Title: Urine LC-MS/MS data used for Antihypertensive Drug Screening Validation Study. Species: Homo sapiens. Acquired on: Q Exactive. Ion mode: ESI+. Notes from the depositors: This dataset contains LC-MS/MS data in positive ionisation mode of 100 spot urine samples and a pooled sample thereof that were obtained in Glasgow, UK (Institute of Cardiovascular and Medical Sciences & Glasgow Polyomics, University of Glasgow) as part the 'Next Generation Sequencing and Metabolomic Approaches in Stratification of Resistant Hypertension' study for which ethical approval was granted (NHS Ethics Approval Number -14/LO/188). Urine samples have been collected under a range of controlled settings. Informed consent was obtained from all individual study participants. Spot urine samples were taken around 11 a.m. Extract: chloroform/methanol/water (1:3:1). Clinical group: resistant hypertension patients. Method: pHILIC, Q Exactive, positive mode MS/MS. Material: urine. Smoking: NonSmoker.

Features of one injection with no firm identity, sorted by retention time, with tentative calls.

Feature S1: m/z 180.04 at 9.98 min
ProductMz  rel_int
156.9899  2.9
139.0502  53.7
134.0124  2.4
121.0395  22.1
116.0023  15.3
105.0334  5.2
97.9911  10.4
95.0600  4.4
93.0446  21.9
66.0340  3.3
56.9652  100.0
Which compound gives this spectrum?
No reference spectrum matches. No formula scored well. Fragments with one fitting formula: 93.0446 C5H5N2+.

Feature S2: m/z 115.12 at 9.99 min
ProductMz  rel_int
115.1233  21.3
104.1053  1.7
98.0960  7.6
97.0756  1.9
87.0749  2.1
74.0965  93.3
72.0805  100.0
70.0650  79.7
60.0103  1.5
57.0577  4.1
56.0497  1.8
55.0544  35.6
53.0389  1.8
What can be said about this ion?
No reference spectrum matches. No formula scored well.

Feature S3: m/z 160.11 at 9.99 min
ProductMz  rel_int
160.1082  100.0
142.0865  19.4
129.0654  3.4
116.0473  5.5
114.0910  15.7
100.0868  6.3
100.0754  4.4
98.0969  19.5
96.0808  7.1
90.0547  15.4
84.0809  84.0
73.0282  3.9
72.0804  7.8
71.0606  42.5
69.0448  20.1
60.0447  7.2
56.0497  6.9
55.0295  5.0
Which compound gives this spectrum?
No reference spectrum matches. No formula scored well. Fragments with one fitting formula: 98.0969 C6H12N+, 96.0808 C6H10N+, 84.0809 C5H10N+, 72.0804 C4H10N+, 71.0606 C3H7N2+, 69.0448 C3H5N2+, 60.0447 C2H6NO+, 56.0497 C3H6N+, 55.0295 C2H3N2+. Commonly read as 84.0809 (lysine or pipecolate immonium), though other structures fit.
